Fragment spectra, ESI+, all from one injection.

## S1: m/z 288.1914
strong (>30%): 86.0965 [C5H12N+] 129.1020 [C6H13N2O+] 157.0959 [C7H13N2O2+]
medium (5-30%): 120.0825 130.1035 132.1015 [C6H14NO2+] 136.0765 [C8H10NO+] 156.0867 171.1145 245.1324 247.1387 249.1201 253.0979 264.1176
-> Likely formula C13H25N3O4 ([M+H]+, ion C13H26N3O4+). Likely class: Carboxylic acids and derivatives. Estimated probability 0.84. Retention 122 s.
Possible structures for C13H25N3O4 [M+H]+ (probability): Gly-Val-Leu, CC(C)CC(NC(=O)C(NC(=O)CN)C(C)C)C(=O)O (14%); Gly-Val-Ile, CCC(C)C(NC(=O)C(NC(=O)CN)C(C)C)C(=O)O (8%); other (78%)

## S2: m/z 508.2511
strong (>30%): 508.2511 [C22H34N7O7+ (precursor)]
medium (5-30%): 110.0704 [C5H8N3+] 227.1127 391.2094 [C18H27N6O4+] 419.2037 [C19H27N6O5+ (C3H7NO2 lost)]
weak (<5%): 86.0952 [C5H12N+] 111.0722 169.0981 209.1029 228.1156 392.2116 420.2068 437.2110 [C19H29N6O6+ (C3H5NO lost)] 490.2402 [C22H32N7O6+ (H2O lost)]
-> Likely formula C22H33N7O7 ([M+H]+, ion C22H34N7O7+). Likely class: Polypeptides. Estimated probability 0.89. Retention 123 s.
Possible structures for C22H33N7O7 [M+H]+ (probability): CC(C)CC(NC(=O)CNC(=O)C1CCC(=O)N1)C(=O)NC(Cc1cnc[nH]1)C(=O)NC(C)C(=O)O (in silico) (12%); CCC(C)C(NC(=O)CNC(=O)C1CCC(=O)N1)C(=O)NC(Cc1cnc[nH]1)C(=O)NC(C)C(=O)O (in silico) (7%); other (81%)

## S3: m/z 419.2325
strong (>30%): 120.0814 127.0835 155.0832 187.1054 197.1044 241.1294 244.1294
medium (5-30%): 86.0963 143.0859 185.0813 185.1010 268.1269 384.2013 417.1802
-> Low-mass fragments fit 143.0859 C11H11+, 120.0814 C8H10N+, 86.0963 C5H12N+. Possible markers: 120.0814 (phenylalanine immonium), 86.0963 (leucine or isoleucine immonium). Retention 123 s.

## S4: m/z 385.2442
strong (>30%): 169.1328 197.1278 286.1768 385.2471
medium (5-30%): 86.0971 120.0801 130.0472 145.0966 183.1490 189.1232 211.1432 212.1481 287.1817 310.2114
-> Losses from the precursor: C2H5NO2 to 310.2114. Low-mass fragments fit 120.0801 C8H10N+, 86.0971 C5H12N+. Possible markers: 86.0971 (leucine or isoleucine immonium). Retention 124 s.

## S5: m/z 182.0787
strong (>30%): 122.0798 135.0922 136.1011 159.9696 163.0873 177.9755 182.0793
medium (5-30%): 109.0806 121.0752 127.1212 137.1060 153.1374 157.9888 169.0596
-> Low-mass fragments fit 121.0752 C7H9N2+. Retention 124 s.

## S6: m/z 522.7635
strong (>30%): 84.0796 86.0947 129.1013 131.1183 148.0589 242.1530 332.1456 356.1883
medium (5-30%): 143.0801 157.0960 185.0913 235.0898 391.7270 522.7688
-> Low-mass fragments fit 131.1183 C6H15N2O+, 84.0796 C5H10N+. Possible markers: 84.0796 (lysine or pipecolate immonium). Retention 125 s.

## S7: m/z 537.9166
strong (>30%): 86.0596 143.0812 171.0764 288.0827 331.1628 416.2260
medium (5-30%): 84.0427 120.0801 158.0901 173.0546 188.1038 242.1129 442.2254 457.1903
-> Low-mass fragments fit 173.0546 C6H9N2O4+, 120.0801 C8H10N+, 86.0596 C4H8NO+. Possible markers: 120.0801 (phenylalanine immonium). Retention 125 s.

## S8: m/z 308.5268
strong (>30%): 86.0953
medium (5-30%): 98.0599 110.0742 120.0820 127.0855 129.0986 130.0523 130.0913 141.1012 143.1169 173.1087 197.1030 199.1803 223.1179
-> Low-mass fragments fit 86.0953 C5H12N+. Possible markers: 86.0953 (leucine or isoleucine immonium). Retention 126 s.

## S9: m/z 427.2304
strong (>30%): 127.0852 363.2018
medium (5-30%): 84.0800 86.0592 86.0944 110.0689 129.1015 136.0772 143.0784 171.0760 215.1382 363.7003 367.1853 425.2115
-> Low-mass fragments fit 86.0592 C4H8NO+, 84.0800 C5H10N+. Possible markers: 84.0800 (lysine or pipecolate immonium). Retention 126 s.

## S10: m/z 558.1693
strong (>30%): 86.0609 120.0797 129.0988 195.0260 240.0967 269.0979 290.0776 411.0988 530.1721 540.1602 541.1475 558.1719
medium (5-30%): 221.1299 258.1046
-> Losses from the precursor: H2O to 540.1602, CO to 530.1721. Low-mass fragments fit 86.0609 C4H8NO+. Formula candidates: C26H28N3O11+, score 0.30; C30H28N3O6S+, score 0.16. Retention 127 s.

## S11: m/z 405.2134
strong (>30%): 84.0791 86.0949 129.1016 [C6H13N2O+] 240.1343 [C11H18N3O3+] 405.2136 [C20H29N4O5+ (precursor)]
medium (5-30%): 84.0421 110.0709 [C5H8N3+] 120.0792 [C8H10N+] 155.0718 [C11H9N+•] 176.0705 [C10H10NO2+] 197.1288 [C10H17N2O2+] 230.1410 [C14H18N2O+•] 237.1339 [C11H17N4O2+] 354.1888 [C16H26N4O5+•]
-> Best ion formula, uncertain: C20H29N4O5+. A better scan would help confirm this. Estimated probability 0.79. Retention 127 s.

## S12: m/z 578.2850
strong (>30%): 120.0467 [C4H10NOS+] 148.0424 [C5H10NO2S+] 229.1552 [C11H21N2O3+] 314.1709 [C14H24N3O5+] 332.1274 [C13H22N3O5S+] 350.1379 [C13H24N3O6S+] 376.1897 [C16H30N3O5S+] 578.2859 [C24H44N5O9S+ (precursor)]
medium (5-30%): 185.0925 [C8H13N2O3+] 377.1961 419.7217 514.2870 575.2823 576.2999
-> Likely formula C24H43N5O9S ([M+H]+, ion C24H44N5O9S+). Estimated probability 0.84. Retention 128 s.
Possible structures for C24H43N5O9S [M+H]+ (probability): CC(C)CC(NC(=O)C1CCCN1C(=O)C(CCS(C)=O)NC(=O)C(NC(=O)C(N)C(C)O)C(C)O)C(=O)O (in silico) (7%); CCC(C)C(NC(=O)C1CCCN1C(=O)C(CCS(C)=O)NC(=O)C(NC(=O)C(N)C(C)O)C(C)O)C(=O)O (in silico) (3%); other (90%)

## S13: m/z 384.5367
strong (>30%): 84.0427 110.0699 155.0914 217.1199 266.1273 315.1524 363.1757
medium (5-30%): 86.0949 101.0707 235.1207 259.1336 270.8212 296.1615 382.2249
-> Low-mass fragments fit 101.0707 C4H9N2O+. Retention 129 s.

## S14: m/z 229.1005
strong (>30%): 181.0969 [C9H13N2O2+ (CH4S lost)]
medium (5-30%): 125.0697 [C6H9N2O+] 158.0955 182.0996 214.0862 229.1002 [C10H17N2O2S+ (precursor)]
weak (<5%): 143.0723 188.0720
-> Tentatively cyclo(methionylpropyl), CSCCC1NC(=O)C2CCCN2C1=O or a related isomer (C10H16N2O2S, [M+H]+). Likely class: Carboxylic acids and derivatives. Estimated probability 0.64. Retention 130 s.
Possible structures for C10H16N2O2S [M+H]+ (probability): cyclo(methionylpropyl), CSCCC1NC(=O)C2CCCN2C1=O (64%); other (36%)

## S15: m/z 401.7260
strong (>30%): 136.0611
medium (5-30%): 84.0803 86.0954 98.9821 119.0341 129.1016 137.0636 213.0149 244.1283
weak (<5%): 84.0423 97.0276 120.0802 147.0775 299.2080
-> Low-mass fragments fit 86.0954 C5H12N+, 84.0803 C5H10N+. Retention 133 s.

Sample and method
Species named by the depositors: Homo sapiens
Mass spectrometer: maXis
Medium: reinforced clostridial medium
Strain: Bifidobacterium breve EX336960VC18
Material: culture supernatant
Extract: SPE, 100% methanol elution
Setting: anaerobic
Method: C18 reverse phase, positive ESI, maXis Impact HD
Dataset: HMP cultures full set
Accession: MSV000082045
